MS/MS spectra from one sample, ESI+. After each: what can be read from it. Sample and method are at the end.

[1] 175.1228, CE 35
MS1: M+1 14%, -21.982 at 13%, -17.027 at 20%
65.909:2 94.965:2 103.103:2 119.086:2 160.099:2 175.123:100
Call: Best ion formula, uncertain: C11H15N2+. Retention time: 274 s.

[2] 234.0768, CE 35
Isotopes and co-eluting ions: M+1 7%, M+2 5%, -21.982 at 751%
112.074:19[C4H11NNaO+ (C3H6O3S lost)] 144.993:77[C3H6NaO3S+ (C4H11NO lost)] 163.004:3 178.123:7 186.019:4 218.154:3 221.241:3 234.077:100[C7H17NNaO4S+ precursor]
Call: Tentatively C[N+](C)(CCO)CCCS(=O)(=O)[O-] (C7H17NO4S, [M+Na]+). Likely class: Organic sulfonic acids and derivatives. (p = 0.54). Retention time: 250 s.
Structure candidates for C7H17NO4S [M+Na]+, most likely first: C[N+](C)(CCO)CCCS(=O)(=O)[O-]: 54%; something else: 46%

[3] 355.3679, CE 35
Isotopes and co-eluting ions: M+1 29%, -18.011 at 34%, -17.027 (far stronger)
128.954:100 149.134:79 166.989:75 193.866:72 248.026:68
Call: Composition C22H47N2O+; not identified further. Another ion of the same compound would help confirm this. Some main peaks are unassigned, so the spectrum may be mixed. Retention time: 289 s.

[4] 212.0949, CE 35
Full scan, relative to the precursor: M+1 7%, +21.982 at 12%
58.066:1[C3H8N+ (C4H10O4S lost)] 59.050:1[C3H7O+ (C4H11NO3S lost)] 72.081:5[C4H10N+ (C3H8O4S lost)] 90.092:9[C4H12NO+ (C3H6O3S lost)] 123.011:8[C3H7O3S+ (C4H11NO lost)] 141.022:1[C3H9O4S+ (C4H9N lost)] 168.069:3[C5H14NO3S+ (C2H4O lost)] 212.095:100[C7H18NO4S+ precursor]
Call: Composition C7H18NO4S+; not identified further. Likely class: Organic sulfonic acids and derivatives. (p = 1.00). Retention time: 278 s.
Structure candidates for C7H17NO4S [M+H]+, most likely first: C[N+](C)(CCO)CCCS(=O)(=O)[O-]: 30%; something else: 70%

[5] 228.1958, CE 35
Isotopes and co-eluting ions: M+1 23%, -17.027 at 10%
55.055:16[C4H7+ (C9H19NO2 lost)] 67.055:29[C5H7+ (C8H19NO2 lost)] 69.071:32[C5H9+ (C8H17NO2 lost)] 71.050:19[C4H7O+ (C9H19NO lost)] 81.070:49[C6H9+ (C7H17NO2 lost)] 83.086:45[C6H11+ (C7H15NO2 lost)] 95.050:23[C6H7O+ (C7H19NO lost)] 95.086:100[C7H11+ (C6H15NO2 lost)] 97.102:30[C7H13+ (C6H13NO2 lost)] 109.102:43[C8H13+ (C5H13NO2 lost)] 141.001:60 166.159:22[C11H20N+ (C2H6O2 lost)] 170.027:53 175.148:58[C13H19+ (2 H2O + NH3 lost)] 193.159:33[C13H21O+ (H2O + NH3 lost)] 212.165:26[C12H22NO2+ (CH4 lost)] 216.029:58 228.196:31[C13H26NO2+ precursor]
Call: Ion C13H26NO2+, likely [M+H]+ of C13H25NO2; structure open. (p = 0.72). Retention time: 258 s.
Structure candidates for C13H25NO2 [M+H]+, most likely first: 13-aminotridec-8-enoic acid, NCCCCC=CCCCCCCC(=O)O: 33%; something else: 67%

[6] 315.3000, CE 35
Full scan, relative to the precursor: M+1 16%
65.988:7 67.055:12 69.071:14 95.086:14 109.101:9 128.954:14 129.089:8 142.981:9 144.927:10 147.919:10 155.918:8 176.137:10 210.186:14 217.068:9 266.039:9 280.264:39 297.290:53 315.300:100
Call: Composition C18H39N2O2+; not identified further. Retention time: 258 s.

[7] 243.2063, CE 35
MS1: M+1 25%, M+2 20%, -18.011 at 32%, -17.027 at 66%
81.070:15[C6H9+ (C7H18N2O2 lost)] 83.086:10[C6H11+ (C7H16N2O2 lost)] 84.974:10 112.987:10 163.149:15[C12H19+ (CH8N2O2 lost)] 180.175:12[C12H22N+ (CH5NO2 lost)] 226.180:100[C13H24NO2+ (NH3 lost)] 227.018:10 243.207:14[C13H27N2O2+ precursor]
Call: Ion C13H27N2O2+, likely [M+H]+ of C13H26N2O2; structure open. (p = 0.85). Retention time: 288 s.
Structure candidates for C13H26N2O2 [M+H]+, most likely first: tridecanediamide, NC(=O)CCCCCCCCCCCC(N)=O: 21%; something else: 79%

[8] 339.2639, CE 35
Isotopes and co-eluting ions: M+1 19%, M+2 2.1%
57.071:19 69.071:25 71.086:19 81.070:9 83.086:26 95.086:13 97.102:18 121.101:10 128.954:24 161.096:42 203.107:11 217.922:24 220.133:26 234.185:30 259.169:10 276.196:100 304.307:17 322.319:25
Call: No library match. No confident formula. By mass alone: 161.096 C11H13O+, 121.101 C9H13+, 97.102 C7H13+, 95.086 C7H11+, 83.086 C6H11+, 81.070 C6H9+. Retention time: 283 s.

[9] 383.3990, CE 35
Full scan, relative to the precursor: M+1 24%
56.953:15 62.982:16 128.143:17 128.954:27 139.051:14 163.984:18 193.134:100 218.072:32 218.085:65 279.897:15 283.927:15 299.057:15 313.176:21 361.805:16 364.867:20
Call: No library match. No confident formula. By mass alone: 139.051 C6H7N2O2+, 128.143 C8H18N+. Retention time: 284 s.

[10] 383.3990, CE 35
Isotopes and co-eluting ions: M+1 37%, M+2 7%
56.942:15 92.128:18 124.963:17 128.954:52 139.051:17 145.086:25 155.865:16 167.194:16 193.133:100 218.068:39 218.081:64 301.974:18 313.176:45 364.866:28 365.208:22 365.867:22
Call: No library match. No confident formula. By mass alone: 145.086 C7H13O3+, 139.051 C6H7N2O2+. Retention time: 249 s.

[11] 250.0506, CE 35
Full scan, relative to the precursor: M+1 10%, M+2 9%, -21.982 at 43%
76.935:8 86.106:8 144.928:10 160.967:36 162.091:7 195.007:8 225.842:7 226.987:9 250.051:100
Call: Likely inorganic or metal-containing ion. (p = 0.65). Retention time: 253 s.

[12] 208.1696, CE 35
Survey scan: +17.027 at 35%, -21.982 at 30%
64.944:6 70.066:7[C4H8N+ (C9H14O lost)] 73.991:5 79.108:5 87.027:5 96.081:8[C6H10N+ (C7H12O lost)] 135.081:14[C9H11O+ (C4H11N lost)] 137.084:10[C8H11NO+•] 143.026:5 149.060:8 152.107:65[C9H14NO+ (C4H8 lost)] 162.061:6 166.066:5 180.175:7[C12H22N+ (CO lost)] 185.077:9 191.118:12 208.170:100[C13H22NO+ precursor]
Call: Best ion formula, uncertain: C13H22NO+. This spectrum alone may not be enough to confirm it. (p = 0.83). Retention time: 258 s.
Structure candidates for C13H21NO [M+H]+, most likely first: 4-[2-(tert-butylamino)ethyl]-2-methylphenol, Cc1cc(CCNC(C)(C)C)ccc1O: 15%; 4-[3-(tert-butylamino)propyl]phenol, CC(C)(C)NCCCc1ccc(O)cc1: 4%; something else: 81%

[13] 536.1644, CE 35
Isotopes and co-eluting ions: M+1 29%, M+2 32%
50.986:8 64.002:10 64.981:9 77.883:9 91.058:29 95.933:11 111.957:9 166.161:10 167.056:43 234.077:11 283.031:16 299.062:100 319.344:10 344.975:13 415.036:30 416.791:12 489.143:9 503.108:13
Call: Likely siloxane background ion. (p = 0.95). Retention time: 287 s.

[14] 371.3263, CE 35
71.086:3 81.070:5[C6H9+] 83.086:5[C6H11+] 95.086:6[C7H11+] 96.870:3 99.025:3 105.070:3 128.018:4 128.866:3 136.062:38 147.065:4 247.075:3 268.263:100[C17H34NO+ (C4H9NO2 lost)] 301.999:4 323.356:3 323.834:4 336.326:9 353.352:9
Call: Best ion formula, uncertain: C21H43N2O3+. Likely class: Carboxylic acids and derivatives. (p = 0.71). Retention time: 275 s.

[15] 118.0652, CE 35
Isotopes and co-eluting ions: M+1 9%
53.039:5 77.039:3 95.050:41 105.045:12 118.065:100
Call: Best ion formula, uncertain: C8H8N+. Retention time: 291 s.

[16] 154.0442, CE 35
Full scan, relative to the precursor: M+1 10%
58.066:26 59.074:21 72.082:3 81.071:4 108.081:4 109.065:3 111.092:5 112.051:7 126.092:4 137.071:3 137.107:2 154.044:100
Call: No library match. No confident formula. By mass alone: 109.065 C7H9O+. Retention time: 264 s.

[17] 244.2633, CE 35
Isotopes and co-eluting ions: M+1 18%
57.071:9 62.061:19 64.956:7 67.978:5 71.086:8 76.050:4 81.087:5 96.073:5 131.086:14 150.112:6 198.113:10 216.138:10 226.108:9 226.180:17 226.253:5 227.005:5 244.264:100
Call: Composition C15H34NO+; not identified further. Retention time: 267 s.

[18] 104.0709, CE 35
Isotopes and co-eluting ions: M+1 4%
54.010:5 54.898:5 55.006:6 57.034:27[C3H5O+ (CH5NO lost)] 58.066:12[C3H8N+ (CH2O2 lost)] 59.918:5 60.082:7[C3H10N+ (CO2 lost)] 62.930:14 68.059:5 71.097:5 86.061:98[C4H8NO+ (H2O lost)] 86.877:5 104.071:100[C4H10NO2+ precursor]
Call: [M+H]+ of C4H9NO2, probably 3-aminoisobutanoic acid, CC(CN)C(=O)O. (p = 0.77). Retention time: 283 s.
Structure candidates for C4H9NO2 [M+H]+, most likely first: 3-aminoisobutanoic acid, CC(CN)C(=O)O: 77%; something else: 23%

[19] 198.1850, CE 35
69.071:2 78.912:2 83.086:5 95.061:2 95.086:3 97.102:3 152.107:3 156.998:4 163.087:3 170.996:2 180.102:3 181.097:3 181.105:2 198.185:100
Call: Best ion formula, uncertain: C12H24NO+. The spectrum may be mixed. Retention time: 254 s.

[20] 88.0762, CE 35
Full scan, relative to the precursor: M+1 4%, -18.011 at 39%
70.066:95[C4H8N+ (H2O lost)] 71.050:11[C4H7O+ (NH3 lost)] 71.069:7 88.076:100[C4H10NO+ precursor]
Call: Ion C4H10NO+, likely [M+H]+ of C4H9NO; structure open. (p = 0.84). Retention time: 287 s.
Structure candidates for C4H9NO [M+H]+, most likely first: 3-aminobut-3-en-2-ol, C=C(N)C(C)O: 8%; 2-(methylideneamino)propan-1-ol, C=NC(C)CO: 3%; something else: 89%

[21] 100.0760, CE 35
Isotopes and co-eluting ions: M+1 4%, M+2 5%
52.961:1 53.017:1 55.055:2[C4H7+ (CH3NO lost)] 58.029:2[C2H4NO+ (C3H6 lost)] 58.066:1[C3H8N+ (C2H2O lost)] 69.034:2[C4H5O+ (CH5N lost)] 72.045:6[C3H6NO+ (C2H4 lost)] 72.081:1[C4H10N+ (CO lost)] 82.066:3[C5H8N+ (H2O lost)] 83.025:1 83.050:1[C5H7O+ (NH3 lost)] 83.086:4 100.076:100[C5H10NO+ precursor]
Call: Ion C5H10NO+, likely [M+H]+ of C5H9NO; structure open. (p = 0.88). Retention time: 250 s.
Structure candidates for C5H9NO [M+H]+, most likely first: Butyl isocyanate, CCCCN=C=O: 17%; 4-ethylazetidin-2-one, CCC1CC(=O)N1: 7%; something else: 76%

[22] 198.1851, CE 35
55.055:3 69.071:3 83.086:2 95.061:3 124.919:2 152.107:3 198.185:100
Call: Best ion formula, uncertain: C12H24NO+. The spectrum may be mixed. Retention time: 289 s.

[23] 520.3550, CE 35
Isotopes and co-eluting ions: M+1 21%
57.984:20 67.921:23 73.891:24 76.920:22 218.831:46 218.844:100 222.225:21 251.047:80[C12H12O4P+] 296.700:24 298.856:31 307.109:91[C16H20O4P+] 322.235:23 337.879:29 342.266:22 363.172:92[C20H28O4P+ (C10H23N lost)] 381.988:30 419.235:87[C24H36O4P+ (C6H15N lost)] 475.297:53[C28H44O4P+ (C2H7N lost)]
Call: Best ion formula, uncertain: C30H51NO4P+. This scan alone may not settle the call. (p = 0.86). Retention time: 277 s.

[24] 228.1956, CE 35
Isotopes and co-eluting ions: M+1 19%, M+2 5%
55.055:16[C4H7+ (C9H19NO2 lost)] 67.055:42[C5H7+ (C8H19NO2 lost)] 69.071:23[C5H9+ (C8H17NO2 lost)] 71.050:18[C4H7O+ (C9H19NO lost)] 81.070:46[C6H9+ (C7H17NO2 lost)] 83.086:37[C6H11+ (C7H15NO2 lost)] 95.050:30[C6H7O+ (C7H19NO lost)] 95.086:100[C7H11+ (C6H15NO2 lost)] 97.102:31[C7H13+ (C6H13NO2 lost)] 109.101:70[C8H13+ (C5H13NO2 lost)] 141.000:76 170.027:53 175.148:63[C13H19+ (2 H2O + NH3 lost)] 193.159:42[C13H21O+ (H2O + NH3 lost)] 211.169:18[C13H23O2+ (NH3 lost)] 212.165:25[C12H22NO2+ (CH4 lost)] 220.218:26 228.195:29[C13H26NO2+ precursor]
Call: Ion C13H26NO2+, likely [M+H]+ of C13H25NO2; structure open. (p = 0.72). Retention time: 281 s.
Structure candidates for C13H25NO2 [M+H]+, most likely first: 13-aminotridec-8-enoic acid, NCCCCC=CCCCCCCC(=O)O: 33%; something else: 67%

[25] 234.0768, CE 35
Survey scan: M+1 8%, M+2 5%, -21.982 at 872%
112.074:17[C4H11NNaO+ (C3H6O3S lost)] 144.993:72[C3H6NaO3S+ (C4H11NO lost)] 163.004:3 178.123:7 186.020:3 187.883:3 218.971:3 234.077:100[C7H17NNaO4S+ precursor]
Call: Tentatively C[N+](C)(CCO)CCCS(=O)(=O)[O-] (C7H17NO4S, [M+Na]+). Likely class: Organic sulfonic acids and derivatives. (p = 0.54). Retention time: 285 s.
Structure candidates for C7H17NO4S [M+Na]+, most likely first: C[N+](C)(CCO)CCCS(=O)(=O)[O-]: 54%; something else: 46%

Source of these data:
Instrument: Q Exactive
Run type: standard
Material: standard mix of compounds in water
Method: HILIC positive mode DDA
Run details: chromatography: HILIC; SeQuant ZIC- pHILIC (150 x 2.1mm,5um); sample source: Standards
Study: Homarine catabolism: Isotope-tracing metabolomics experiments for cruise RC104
